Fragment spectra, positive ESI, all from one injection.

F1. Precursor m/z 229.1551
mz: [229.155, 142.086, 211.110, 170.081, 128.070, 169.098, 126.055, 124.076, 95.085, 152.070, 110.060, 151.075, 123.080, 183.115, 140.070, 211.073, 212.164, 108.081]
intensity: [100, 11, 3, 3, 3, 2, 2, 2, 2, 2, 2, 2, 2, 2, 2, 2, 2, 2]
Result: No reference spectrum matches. Formula candidates: C11H21N2O3+ (score 0.25, explains 76%). Mass differences fit C3H9N to 170.081. Small ions: 170.081 C8H12NO3+, 169.098 C8H13N2O2+, 142.086 C7H12NO2+, 128.070 C6H10NO2+, 126.055 C6H8NO2+, 124.076 C7H10NO+, 110.060 C6H8NO+, 95.085 C7H11+. Observed at 0.9 min.

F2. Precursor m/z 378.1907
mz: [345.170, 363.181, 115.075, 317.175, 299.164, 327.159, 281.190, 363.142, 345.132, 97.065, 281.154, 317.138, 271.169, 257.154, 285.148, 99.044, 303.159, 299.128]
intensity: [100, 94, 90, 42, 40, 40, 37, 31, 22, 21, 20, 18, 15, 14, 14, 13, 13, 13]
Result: Ion formula probably C20H28NO6+. Observed at 6.8 min.

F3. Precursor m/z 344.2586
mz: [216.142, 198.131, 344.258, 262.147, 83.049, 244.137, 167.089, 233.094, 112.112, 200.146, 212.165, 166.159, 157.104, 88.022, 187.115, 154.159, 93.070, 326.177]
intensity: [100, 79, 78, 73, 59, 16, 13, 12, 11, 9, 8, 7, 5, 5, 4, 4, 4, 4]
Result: Ion formula probably C22H34NO2+. A better scan would help confirm this. Much of the strong signal is not assigned to this ion. Observed at 6.9 min.

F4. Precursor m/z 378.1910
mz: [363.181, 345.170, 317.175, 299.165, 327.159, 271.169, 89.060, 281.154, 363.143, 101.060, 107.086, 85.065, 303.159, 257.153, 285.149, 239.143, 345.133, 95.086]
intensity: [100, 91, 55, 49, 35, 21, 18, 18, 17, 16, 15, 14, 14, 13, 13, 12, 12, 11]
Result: Assigned ions: 317.175 C19H25O4+, 299.165 C19H23O3+, 281.154 C19H21O2+, 271.169 C18H23O2+, 101.060 C5H9O2+, 89.060 C4H9O2+. Ion formula probably C20H28NO6+. Estimated probability 0.74. Observed at 7.6 min.

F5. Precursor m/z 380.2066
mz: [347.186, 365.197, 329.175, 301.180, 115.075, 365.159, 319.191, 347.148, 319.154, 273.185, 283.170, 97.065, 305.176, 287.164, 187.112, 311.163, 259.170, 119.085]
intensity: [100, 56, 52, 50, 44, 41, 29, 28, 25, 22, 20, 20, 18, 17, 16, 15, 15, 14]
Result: C20H30NO6+; most likely C20H26O6 as [M+NH4]+. No structure assigned. Estimated probability 0.85. Observed at 7.7 min.

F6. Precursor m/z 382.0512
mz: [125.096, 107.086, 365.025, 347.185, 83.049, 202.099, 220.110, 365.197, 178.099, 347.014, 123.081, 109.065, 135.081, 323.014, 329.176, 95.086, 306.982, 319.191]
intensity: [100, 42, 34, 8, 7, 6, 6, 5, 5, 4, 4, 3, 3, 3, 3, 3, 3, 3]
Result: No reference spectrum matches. Formula candidates: C17H17ClNO5S+ (score 0.26, explains 82%). Mass differences fit NH3 to 365.025. Small ions: 125.096 C8H13O+, 107.086 C8H11+, 83.049 C5H7O+. Observed at 8.5 min.

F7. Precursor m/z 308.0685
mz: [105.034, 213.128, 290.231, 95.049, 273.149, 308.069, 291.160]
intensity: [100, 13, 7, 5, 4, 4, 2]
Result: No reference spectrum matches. Formula candidates: C15H15ClNO4+ (score 0.11, explains 48%). Small ions: 95.049 C6H7O+. Observed at 9.1 min.

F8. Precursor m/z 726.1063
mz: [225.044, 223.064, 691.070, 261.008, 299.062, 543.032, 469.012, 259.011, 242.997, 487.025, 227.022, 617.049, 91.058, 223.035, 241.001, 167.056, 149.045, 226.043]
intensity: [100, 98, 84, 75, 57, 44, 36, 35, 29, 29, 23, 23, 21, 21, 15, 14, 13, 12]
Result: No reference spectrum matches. No confident formula. Mass differences fit H2O + NH3 to 691.070. Small ions: 149.045 C5H9O5+. Observed at 11.1 min.

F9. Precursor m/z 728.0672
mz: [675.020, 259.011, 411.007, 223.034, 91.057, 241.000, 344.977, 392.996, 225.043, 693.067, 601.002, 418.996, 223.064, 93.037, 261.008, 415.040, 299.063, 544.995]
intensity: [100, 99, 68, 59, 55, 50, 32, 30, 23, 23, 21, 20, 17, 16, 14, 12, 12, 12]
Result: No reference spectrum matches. No confident formula. Observed at 11.2 min.

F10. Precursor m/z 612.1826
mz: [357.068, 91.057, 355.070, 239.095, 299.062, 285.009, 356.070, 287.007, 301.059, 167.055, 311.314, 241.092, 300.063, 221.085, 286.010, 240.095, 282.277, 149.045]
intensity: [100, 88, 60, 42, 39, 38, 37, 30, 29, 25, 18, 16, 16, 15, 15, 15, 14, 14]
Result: Likely siloxane background ion. A better scan would help confirm this. Estimated probability 0.93. Observed at 12.4 min.

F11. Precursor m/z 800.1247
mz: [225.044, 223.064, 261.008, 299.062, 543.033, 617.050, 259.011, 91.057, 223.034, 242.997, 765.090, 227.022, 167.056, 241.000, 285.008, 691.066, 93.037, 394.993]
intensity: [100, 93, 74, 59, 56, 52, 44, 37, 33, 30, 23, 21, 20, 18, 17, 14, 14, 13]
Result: Likely siloxane background ion. Estimated probability 0.95. Observed at 12.6 min.

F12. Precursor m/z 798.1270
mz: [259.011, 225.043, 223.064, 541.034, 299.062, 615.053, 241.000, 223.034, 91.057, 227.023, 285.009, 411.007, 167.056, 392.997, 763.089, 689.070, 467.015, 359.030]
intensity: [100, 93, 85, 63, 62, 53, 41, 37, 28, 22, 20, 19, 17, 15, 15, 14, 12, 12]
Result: Likely siloxane background ion. Estimated probability 0.95. Observed at 12.6 min.

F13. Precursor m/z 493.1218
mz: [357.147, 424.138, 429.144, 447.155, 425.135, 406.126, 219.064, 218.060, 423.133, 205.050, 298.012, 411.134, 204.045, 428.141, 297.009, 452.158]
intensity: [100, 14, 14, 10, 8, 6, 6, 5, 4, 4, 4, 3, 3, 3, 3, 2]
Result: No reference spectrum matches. Formula candidates: C23H22N2NaO9+ (score 0.28, explains 69%). Observed at 13.1 min.

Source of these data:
Source given for the study: environmental samples
Instrument: Q Exactive
Study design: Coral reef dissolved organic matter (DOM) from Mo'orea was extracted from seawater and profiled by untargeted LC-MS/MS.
Setting: coral reef, Mo'orea
Method: Q Exactive LC-MS/MS, PPL extract
Material: seawater DOM (PPL extract)
Study: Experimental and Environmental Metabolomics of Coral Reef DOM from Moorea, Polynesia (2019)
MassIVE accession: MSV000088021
